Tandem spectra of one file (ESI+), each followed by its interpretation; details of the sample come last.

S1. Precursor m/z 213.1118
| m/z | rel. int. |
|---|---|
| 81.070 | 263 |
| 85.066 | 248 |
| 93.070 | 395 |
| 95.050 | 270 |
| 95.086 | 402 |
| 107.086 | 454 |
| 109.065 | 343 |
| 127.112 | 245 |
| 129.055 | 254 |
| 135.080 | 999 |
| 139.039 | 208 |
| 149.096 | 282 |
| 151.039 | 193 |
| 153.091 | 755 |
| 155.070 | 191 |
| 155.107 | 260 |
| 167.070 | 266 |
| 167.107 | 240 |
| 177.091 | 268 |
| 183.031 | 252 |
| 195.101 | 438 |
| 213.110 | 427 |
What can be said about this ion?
Composition C11H17O4+; not identified further. A better scan would help confirm this. (p = 0.98). RT 103 s.
Assigned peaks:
- 213.110 = C11H17O4+ precursor
- 195.101 = C11H15O3+
- 177.091 = C11H13O2+
- 167.107 = C10H15O2+
- 167.070 = C9H11O3+
- 155.107 = C9H15O2+
- 155.070 = C8H11O3+
- 153.091 = C9H13O2+
- 151.039 = C8H7O3+
- 149.096 = C10H13O+
- 139.039 = C7H7O3+
- 129.055 = C6H9O3+
- 127.112 = C8H15O+
- 109.065 = C7H9O+
- 107.086 = C8H11+
- 95.086 = C7H11+
- 95.050 = C6H7O+
- 93.070 = C7H9+
- 81.070 = C6H9+

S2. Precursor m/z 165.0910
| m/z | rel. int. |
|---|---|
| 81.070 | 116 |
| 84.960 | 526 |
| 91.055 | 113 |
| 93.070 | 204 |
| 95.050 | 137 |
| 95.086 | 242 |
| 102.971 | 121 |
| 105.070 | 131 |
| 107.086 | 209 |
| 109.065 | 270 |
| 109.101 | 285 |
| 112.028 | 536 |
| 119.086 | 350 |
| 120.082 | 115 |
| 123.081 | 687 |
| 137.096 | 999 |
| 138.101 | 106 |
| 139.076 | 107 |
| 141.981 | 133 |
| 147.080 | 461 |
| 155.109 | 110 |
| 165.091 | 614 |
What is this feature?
Neutral losses: H2O to 147.080, CO to 137.096, CH2O2 to 119.086, C2H4O2 to 105.070. Fragments with one fitting formula: 137.096 C9H13O+, 119.086 C9H11+, 109.101 C8H13+, 109.065 C7H9O+, 107.086 C8H11+, 105.070 C8H9+, 95.086 C7H11+, 95.050 C6H7O+, 93.070 C7H9+, 91.055 C7H7+, 81.070 C6H9+. RT 98 s.

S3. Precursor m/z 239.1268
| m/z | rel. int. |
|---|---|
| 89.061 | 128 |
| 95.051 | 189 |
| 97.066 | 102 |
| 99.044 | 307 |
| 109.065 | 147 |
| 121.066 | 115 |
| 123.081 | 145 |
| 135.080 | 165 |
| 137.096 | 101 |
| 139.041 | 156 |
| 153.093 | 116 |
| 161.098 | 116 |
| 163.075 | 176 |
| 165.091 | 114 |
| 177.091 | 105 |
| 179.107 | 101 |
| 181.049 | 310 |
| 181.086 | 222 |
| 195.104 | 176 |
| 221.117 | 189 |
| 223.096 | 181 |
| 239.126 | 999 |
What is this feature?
Neutral losses: H2O to 221.117, C2H4O2 to 179.107. Tentative formulas, best first: C13H19O4+, score 0.58. The first would be C13H18O4 as [M+H]+. If C13H19O4+: peaks explained: 223.096 C12H15O4+, 221.117 C13H17O3+, 181.086 C10H13O3+, 181.049 C9H9O4+, 179.107 C11H15O2+, 177.091 C11H13O2+, 165.091 C10H13O2+, 163.075 C10H11O2+, 137.096 C9H13O+, 109.065 C7H9O+, 99.044 C5H7O2+. RT 101 s.

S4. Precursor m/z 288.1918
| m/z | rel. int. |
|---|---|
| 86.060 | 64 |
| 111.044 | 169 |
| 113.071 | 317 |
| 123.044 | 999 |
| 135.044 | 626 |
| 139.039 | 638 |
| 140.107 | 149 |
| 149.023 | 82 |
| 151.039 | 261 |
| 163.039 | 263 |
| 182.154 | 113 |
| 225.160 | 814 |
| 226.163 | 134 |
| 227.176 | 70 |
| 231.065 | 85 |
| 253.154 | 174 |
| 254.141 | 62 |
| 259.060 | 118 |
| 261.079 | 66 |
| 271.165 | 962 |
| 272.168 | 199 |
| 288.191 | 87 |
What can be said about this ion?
Ion C13H26N3O4+, likely [M+H]+ of C13H25N3O4; structure open. Likely class: Carboxylic acids and derivatives. (p = 0.87). RT 103 s.
Structure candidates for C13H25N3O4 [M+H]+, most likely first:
- Citrulline-C7:0, CCCCCCC(=O)NC(CCCNC(N)=O)C(=O)O (in silico): 10%
- none of these: 90%
Assigned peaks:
- 288.191 = C13H26N3O4+ precursor
- 271.165 = C13H23N2O4+
- 253.154 = C13H21N2O3+
- 227.176 = C12H23N2O2+
- 225.160 = C12H21N2O2+
- 182.154 = C11H20NO+
- 151.039 = C8H7O3+
- 149.023 = C8H5O3+
- 140.107 = C8H14NO+
- 139.039 = C7H7O3+
- 135.044 = C8H7O2+
- 123.044 = C7H7O2+
- 113.071 = C5H9N2O+
- 111.044 = C6H7O2+
- 86.060 = C4H8NO+

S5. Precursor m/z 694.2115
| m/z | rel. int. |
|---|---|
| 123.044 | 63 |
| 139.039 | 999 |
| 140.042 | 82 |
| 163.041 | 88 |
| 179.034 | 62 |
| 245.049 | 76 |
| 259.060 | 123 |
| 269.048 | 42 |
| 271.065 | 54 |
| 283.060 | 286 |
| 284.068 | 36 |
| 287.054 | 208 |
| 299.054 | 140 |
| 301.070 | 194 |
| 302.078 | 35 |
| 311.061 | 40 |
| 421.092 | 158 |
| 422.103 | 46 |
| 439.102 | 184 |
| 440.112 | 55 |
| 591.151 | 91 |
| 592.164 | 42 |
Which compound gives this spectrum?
Fragments with one fitting formula: 139.039 C7H7O3+, 123.044 C7H7O2+. RT 98 s.

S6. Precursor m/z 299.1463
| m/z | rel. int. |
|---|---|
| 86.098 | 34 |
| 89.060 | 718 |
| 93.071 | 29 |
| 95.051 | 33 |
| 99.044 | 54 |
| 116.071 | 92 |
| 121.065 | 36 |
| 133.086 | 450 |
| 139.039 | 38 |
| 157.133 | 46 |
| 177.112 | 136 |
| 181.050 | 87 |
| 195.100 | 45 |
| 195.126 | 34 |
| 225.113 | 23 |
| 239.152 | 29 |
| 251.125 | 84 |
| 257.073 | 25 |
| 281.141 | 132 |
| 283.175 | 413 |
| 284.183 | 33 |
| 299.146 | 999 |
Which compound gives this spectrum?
Fragments with one fitting formula: 157.133 C8H17N2O+, 133.086 C6H13O3+, 121.065 C8H9O+, 116.071 C5H10NO2+, 99.044 C5H7O2+, 89.060 C4H9O2+. Often a marker: 133.086 (polyethylene glycol unit), 89.060 (polyethylene glycol unit); isomers are possible. RT 99 s.

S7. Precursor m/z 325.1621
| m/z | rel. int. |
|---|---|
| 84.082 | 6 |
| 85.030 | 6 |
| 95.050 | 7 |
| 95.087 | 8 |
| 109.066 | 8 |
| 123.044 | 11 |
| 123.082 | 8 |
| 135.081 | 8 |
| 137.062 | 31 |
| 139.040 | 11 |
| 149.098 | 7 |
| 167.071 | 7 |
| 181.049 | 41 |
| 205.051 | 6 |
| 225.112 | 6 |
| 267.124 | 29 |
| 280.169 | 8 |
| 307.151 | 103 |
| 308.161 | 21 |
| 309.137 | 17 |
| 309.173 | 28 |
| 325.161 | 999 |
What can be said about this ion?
Ion C15H26NaO6+, likely [M+Na]+ of C15H26O6; structure open. RT 102 s.

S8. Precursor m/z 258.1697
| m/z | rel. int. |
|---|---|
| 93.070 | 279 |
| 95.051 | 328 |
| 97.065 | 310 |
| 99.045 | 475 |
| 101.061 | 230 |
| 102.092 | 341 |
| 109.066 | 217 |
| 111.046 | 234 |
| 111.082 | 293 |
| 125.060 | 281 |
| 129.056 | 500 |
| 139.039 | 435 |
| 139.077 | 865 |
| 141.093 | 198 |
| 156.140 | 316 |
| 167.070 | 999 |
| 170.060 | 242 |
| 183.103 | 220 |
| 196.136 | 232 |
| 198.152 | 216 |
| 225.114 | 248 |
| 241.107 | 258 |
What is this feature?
Tentative composition C13H24NO4+. A better scan would help confirm this. RT 103 s.

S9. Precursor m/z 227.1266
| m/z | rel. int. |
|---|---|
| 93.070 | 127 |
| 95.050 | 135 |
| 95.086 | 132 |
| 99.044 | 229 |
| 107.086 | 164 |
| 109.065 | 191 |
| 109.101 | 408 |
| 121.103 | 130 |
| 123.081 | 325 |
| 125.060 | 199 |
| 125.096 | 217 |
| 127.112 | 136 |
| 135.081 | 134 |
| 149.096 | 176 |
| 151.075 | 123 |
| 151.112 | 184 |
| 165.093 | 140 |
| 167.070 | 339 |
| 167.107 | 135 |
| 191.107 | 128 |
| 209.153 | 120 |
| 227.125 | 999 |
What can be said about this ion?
Neutral losses: 2 H2O to 191.107, C2H4O2 to 167.107. Fragments with one fitting formula: 151.112 C10H15O+, 149.096 C10H13O+, 127.112 C8H15O+, 125.060 C7H9O2+, 109.101 C8H13+, 109.065 C7H9O+, 107.086 C8H11+, 99.044 C5H7O2+, 95.086 C7H11+, 95.050 C6H7O+, 93.070 C7H9+. RT 102 s.

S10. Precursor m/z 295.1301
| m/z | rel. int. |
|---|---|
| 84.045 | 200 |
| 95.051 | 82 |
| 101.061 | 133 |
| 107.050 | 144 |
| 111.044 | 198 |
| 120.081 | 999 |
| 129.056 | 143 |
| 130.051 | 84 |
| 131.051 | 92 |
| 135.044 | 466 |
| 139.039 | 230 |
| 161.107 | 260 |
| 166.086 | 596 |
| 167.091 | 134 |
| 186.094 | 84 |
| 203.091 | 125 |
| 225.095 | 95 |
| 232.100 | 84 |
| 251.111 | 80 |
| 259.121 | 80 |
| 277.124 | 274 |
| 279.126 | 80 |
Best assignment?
Tentative composition C14H19N2O5+. A better scan would help confirm this. (p = 0.52). RT 99 s.
Structure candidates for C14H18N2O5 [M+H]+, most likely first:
- Glutamylphenylalanine, NC(CCC(=O)NC(Cc1ccccc1)C(=O)O)C(=O)O: 26%
- none of these: 74%
Assigned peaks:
- 203.091 = C9H15O5+
- 166.086 = C9H12NO2+
- 161.107 = C10H13N2+
- 139.039 = C7H7O3+
- 135.044 = C8H7O2+
- 120.081 = C8H10N+
- 111.044 = C6H7O2+
- 107.050 = C7H7O+
- 84.045 = C4H6NO+

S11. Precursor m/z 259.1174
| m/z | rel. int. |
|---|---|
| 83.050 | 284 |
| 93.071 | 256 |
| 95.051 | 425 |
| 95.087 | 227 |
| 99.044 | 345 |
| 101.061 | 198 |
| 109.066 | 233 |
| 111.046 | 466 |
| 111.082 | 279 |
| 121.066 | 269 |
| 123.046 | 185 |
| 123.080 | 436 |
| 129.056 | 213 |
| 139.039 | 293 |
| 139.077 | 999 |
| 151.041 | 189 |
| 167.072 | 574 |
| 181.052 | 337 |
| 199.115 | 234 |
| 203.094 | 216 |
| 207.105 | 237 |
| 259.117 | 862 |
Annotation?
Composition C12H19O6+; not identified further. RT 99 s.

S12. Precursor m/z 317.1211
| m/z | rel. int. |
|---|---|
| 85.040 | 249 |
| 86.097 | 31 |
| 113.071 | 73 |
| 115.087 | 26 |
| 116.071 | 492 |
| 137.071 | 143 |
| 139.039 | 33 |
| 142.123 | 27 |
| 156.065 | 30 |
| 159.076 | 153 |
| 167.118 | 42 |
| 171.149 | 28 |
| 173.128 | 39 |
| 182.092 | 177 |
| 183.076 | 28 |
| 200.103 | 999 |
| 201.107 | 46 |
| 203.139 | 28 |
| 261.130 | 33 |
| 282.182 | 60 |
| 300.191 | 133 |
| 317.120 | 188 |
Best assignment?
Fragments with one fitting formula: 159.076 C6H11N2O3+, 137.071 C7H9N2O+, 116.071 C5H10NO2+, 113.071 C5H9N2O+, 85.040 C3H5N2O+. RT 101 s.

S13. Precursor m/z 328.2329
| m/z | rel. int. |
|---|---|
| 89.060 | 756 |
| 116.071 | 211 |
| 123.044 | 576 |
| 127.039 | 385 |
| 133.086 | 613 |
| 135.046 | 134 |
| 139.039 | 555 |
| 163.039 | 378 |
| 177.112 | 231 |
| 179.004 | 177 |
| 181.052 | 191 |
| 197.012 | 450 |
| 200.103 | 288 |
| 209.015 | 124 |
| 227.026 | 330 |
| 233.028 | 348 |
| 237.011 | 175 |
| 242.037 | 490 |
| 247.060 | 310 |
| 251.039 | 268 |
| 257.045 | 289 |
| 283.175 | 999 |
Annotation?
Tentative composition C14H34NO7+. A better scan would help confirm this. RT 100 s.

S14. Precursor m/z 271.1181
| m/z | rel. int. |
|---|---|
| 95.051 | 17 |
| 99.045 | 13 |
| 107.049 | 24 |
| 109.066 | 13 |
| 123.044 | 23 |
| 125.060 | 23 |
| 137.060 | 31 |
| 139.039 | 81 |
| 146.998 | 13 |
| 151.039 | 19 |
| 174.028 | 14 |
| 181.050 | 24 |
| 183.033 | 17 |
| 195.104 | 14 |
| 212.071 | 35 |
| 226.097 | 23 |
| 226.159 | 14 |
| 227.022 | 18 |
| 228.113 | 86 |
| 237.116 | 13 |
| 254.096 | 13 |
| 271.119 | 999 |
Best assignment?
Neutral losses: HNCO to 228.113, CH3NO to 226.097, C6H10O4 to 125.060, C6H10O5 to 109.066. Fragments with one fitting formula: 139.039 C7H7O3+, 125.060 C7H9O2+, 123.044 C7H7O2+, 107.049 C7H7O+. RT 99 s.

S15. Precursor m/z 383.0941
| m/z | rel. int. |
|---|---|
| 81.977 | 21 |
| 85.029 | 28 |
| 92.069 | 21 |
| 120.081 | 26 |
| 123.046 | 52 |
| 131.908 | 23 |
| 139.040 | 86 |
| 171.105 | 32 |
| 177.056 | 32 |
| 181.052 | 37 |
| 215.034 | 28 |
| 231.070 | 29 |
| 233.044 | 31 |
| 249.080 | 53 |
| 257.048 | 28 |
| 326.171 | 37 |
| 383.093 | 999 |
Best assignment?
Fragments with one fitting formula: 120.081 C8H10N+. Often a marker: 120.081 (phenylalanine immonium); isomers are possible. Tentative formulas, best first: C16H20ClN4O3S+, score 0.09. RT 101 s.

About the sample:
Sample origin: Homo sapiens
MS platform: Q Exactive
Study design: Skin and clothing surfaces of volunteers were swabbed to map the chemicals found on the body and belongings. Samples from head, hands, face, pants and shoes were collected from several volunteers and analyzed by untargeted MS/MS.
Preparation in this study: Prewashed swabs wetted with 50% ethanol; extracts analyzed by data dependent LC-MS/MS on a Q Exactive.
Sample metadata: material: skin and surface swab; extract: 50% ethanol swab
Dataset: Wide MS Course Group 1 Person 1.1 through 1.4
